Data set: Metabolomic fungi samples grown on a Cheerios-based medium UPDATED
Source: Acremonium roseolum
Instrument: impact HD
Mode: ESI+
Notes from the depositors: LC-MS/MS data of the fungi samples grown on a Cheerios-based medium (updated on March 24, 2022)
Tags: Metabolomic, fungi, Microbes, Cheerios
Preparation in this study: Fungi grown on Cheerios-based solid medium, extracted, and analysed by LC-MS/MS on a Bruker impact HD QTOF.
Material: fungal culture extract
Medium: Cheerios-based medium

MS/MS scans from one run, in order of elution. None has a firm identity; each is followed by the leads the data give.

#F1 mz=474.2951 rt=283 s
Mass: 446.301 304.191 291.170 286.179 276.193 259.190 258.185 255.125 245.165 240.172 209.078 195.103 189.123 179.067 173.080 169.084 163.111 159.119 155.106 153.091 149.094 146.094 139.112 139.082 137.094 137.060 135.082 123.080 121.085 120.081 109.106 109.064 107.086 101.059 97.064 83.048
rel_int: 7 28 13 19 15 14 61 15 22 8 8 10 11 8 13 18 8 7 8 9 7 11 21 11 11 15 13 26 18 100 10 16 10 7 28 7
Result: Tentatively Beauveriolide VII, CCCCC(C)C1CC(=O)NC(Cc2ccccc2)C(=O)NC(C)C(=O)NC(C(C)C)C(=O)O1 or a related isomer (C26H39N3O5, [M+H]+).
Possible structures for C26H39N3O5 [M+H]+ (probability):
  Beauveriolide VII, CCCCC(C)C1CC(=O)NC(Cc2ccccc2)C(=O)NC(C)C(=O)NC(C(C)C)C(=O)O1, p=0.69
  not listed, p=0.31
Annotated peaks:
  m/z 83.048 C5H7O+
  m/z 97.064 C6H9O+
  m/z 101.059 C5H9O2+
  m/z 107.086 C8H11+
  m/z 109.064 C7H9O+
  m/z 120.081 C8H10N+
  m/z 137.094 C7H11N3+•
  m/z 139.112 C9H15O+
  m/z 153.091 C9H13O2+
  m/z 155.106 C9H15O2+
  m/z 163.111 C11H15O+
  m/z 169.084 C7H11N3O2+•
  m/z 173.080 C8H13O4+
  m/z 189.123 C8H17N2O3+
  m/z 245.165 C15H21N2O+
  m/z 258.185 C17H24NO+
  m/z 276.193 C17H26NO2+
  m/z 286.179 C18H24NO2+
  m/z 291.170 C16H23N2O3+
  m/z 304.191 C18H26NO3+
  m/z 446.301 C25H40N3O4+ (CO lost)

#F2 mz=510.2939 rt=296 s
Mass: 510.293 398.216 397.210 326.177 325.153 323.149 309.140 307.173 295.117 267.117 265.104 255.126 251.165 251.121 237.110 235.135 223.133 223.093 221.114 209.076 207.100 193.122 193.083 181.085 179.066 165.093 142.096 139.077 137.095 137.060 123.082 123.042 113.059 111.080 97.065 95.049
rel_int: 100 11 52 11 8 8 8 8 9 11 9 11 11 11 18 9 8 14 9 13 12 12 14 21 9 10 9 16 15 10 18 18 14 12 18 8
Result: Likely formula C27H41N3O5 ([M+Na]+, ion C27H41N3NaO5+). This ion alone may not settle the call.
Annotated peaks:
  m/z 95.049 C6H7O+
  m/z 97.065 C6H9O+
  m/z 111.080 C7H11O+
  m/z 113.059 C6H9O2+
  m/z 137.095 C9H13O+
  m/z 193.122 C12H17O2+
  m/z 223.093 C10H16NaO4+
  m/z 223.133 C13H19O3+
  m/z 251.165 C15H23O3+
  m/z 265.104 C12H18NaO5+
  m/z 309.140 C13H22N2NaO5+
  m/z 326.177 C20H24NO3+
  m/z 510.293 C27H41N3NaO5+ precursor

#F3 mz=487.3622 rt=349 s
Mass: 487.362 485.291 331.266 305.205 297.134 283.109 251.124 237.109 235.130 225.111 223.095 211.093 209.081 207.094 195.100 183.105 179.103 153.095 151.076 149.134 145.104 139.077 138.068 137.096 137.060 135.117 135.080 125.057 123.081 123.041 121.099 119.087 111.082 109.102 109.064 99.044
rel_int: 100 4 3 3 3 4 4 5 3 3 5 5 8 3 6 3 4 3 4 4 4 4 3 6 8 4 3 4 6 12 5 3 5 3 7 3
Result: Small ions: 135.117 C10H15+. No formula scored well. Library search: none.

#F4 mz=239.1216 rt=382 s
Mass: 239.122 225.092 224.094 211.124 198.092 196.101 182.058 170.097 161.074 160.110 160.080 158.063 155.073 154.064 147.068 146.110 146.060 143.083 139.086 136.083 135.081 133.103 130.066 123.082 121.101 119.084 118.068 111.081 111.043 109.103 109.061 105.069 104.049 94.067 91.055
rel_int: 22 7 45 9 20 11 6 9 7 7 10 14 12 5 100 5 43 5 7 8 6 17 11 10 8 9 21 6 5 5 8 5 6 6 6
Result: Small ions: 135.081 C9H11O+, 121.101 C9H13+, 111.081 C7H11O+, 105.069 C8H9+, 104.049 C7H6N+. No formula scored well. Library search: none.

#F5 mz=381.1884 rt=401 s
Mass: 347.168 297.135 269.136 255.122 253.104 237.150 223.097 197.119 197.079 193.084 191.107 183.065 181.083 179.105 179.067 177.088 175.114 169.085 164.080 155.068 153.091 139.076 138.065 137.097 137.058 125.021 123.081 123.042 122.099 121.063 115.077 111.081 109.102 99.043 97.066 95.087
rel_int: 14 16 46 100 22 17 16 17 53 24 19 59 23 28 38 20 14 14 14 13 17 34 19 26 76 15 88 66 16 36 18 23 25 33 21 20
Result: Best ion formula, uncertain: C18H30NaO7+. The call may need more than this one scan.
Annotated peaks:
  m/z 97.066 C6H9O+
  m/z 99.043 C5H7O2+
  m/z 111.081 C7H11O+
  m/z 125.021 C4H6NaO3+
  m/z 139.076 C8H11O2+
  m/z 153.091 C9H13O2+
  m/z 155.068 C6H12NaO3+
  m/z 169.085 C9H13O3+
  m/z 177.088 C9H14NaO2+
  m/z 191.107 C12H15O2+
  m/z 223.097 C12H15O4+
  m/z 237.150 C14H21O3+
  m/z 253.104 C11H18NaO5+

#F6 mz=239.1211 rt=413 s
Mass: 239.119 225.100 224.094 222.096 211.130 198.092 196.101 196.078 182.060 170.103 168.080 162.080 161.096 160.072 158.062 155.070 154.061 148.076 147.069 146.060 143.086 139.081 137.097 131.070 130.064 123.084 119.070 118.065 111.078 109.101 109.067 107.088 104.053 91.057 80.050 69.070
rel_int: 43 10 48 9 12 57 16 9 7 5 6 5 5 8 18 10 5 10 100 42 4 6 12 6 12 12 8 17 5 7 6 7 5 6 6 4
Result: Small ions: 118.065 C8H8N+, 109.101 C8H13+, 80.050 C5H6N+. No formula scored well. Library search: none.

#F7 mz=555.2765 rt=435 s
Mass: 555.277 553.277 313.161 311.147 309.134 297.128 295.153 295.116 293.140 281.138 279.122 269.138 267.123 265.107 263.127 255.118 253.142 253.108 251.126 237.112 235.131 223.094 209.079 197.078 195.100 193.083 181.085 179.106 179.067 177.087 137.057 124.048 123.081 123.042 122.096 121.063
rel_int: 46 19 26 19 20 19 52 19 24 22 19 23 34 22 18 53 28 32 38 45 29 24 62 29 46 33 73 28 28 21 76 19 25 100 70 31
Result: Tentative formulas, best first: C26H44NaO11+ (94% of fragment height). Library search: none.

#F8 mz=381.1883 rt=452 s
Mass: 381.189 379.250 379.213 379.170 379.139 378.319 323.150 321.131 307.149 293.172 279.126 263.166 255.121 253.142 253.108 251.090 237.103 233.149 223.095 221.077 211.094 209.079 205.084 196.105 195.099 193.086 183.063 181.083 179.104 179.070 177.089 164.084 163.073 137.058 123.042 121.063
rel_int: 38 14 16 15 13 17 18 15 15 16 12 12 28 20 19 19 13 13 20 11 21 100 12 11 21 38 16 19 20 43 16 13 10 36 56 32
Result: Tentative formulas, best first: C18H30NaO7+ (92% of fragment height). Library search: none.

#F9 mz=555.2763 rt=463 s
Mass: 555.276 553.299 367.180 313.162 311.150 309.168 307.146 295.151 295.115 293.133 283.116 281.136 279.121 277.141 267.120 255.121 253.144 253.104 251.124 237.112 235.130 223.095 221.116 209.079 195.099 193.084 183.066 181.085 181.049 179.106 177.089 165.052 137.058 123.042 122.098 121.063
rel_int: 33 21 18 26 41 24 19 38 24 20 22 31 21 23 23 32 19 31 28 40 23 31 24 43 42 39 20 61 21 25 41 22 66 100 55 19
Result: Tentative formulas, best first: C26H44NaO11+ (94% of fragment height). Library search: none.

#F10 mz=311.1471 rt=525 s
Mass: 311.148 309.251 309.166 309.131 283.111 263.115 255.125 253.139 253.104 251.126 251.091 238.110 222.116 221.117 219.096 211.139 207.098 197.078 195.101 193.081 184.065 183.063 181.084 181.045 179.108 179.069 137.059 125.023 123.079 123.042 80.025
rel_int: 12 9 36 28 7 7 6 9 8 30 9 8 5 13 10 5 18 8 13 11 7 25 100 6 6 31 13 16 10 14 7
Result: Best ion formula, uncertain: C14H24NaO6+. The call may need more than this one scan.
Annotated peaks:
  m/z 125.023 C6H5O3+
  m/z 207.098 C10H16NaO3+
  m/z 221.117 C13H17O3+ (CH7NaO3 lost)
  m/z 253.104 C11H18NaO5+ (C3H6O lost)
  m/z 253.139 C12H22NaO4+ (C2H2O2 lost)
  m/z 311.148 C14H24NaO6+ precursor

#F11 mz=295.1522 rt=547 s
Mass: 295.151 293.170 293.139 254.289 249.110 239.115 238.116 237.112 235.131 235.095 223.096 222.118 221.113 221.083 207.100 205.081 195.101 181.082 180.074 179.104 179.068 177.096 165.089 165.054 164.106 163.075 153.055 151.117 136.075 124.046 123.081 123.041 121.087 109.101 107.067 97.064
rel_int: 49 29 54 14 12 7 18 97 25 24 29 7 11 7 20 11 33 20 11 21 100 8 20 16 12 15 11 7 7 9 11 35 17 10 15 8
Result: Best ion formula, uncertain: C14H24NaO5+.
Possible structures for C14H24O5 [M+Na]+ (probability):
  1,2-bis[(4S)-2,2-dimethyl-1,3-dioxolan-4-yl]but-3-en-2-ol, C=CC(O)(CC1COC(C)(C)O1)C1COC(C)(C)O1, p=0.15
  not listed, p=0.85
Annotated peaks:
  m/z 97.064 C6H9O+
  m/z 109.101 C8H13+
  m/z 121.087 C5H13O3+
  m/z 153.055 C8H9O3+
  m/z 165.089 C8H14NaO2+
  m/z 179.104 C9H16NaO2+
  m/z 221.113 C11H18NaO3+ (C3H6O2 lost)
  m/z 235.095 C11H16NaO4+ (C3H8O lost)
  m/z 249.110 C12H18NaO4+ (C2H6O lost)
  m/z 295.151 C14H24NaO5+ precursor

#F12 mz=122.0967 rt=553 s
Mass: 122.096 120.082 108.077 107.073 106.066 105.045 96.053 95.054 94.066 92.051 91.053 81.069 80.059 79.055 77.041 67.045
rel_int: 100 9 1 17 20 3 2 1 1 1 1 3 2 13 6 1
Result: Likely formula C8H11N ([M+H]+, ion C8H12N+). Class: Pyridines and derivatives. A better scan would help confirm this.
Possible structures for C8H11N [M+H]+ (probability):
  2,4,6-Trimethylpyridine, Cc1cc(C)nc(C)c1, p=0.31
  2,3,6-trimethylpyridine, Cc1ccc(C)c(C)n1, p=0.03
  not listed, p=0.66
Annotated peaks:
  m/z 79.055 C6H7+ (C2H5N lost)
  m/z 81.069 C6H9+ (C2H3N lost)
  m/z 94.066 C6H8N+ (C2H4 lost)
  m/z 106.066 C7H8N+ (CH4 lost)
  m/z 107.073 C7H9N+•
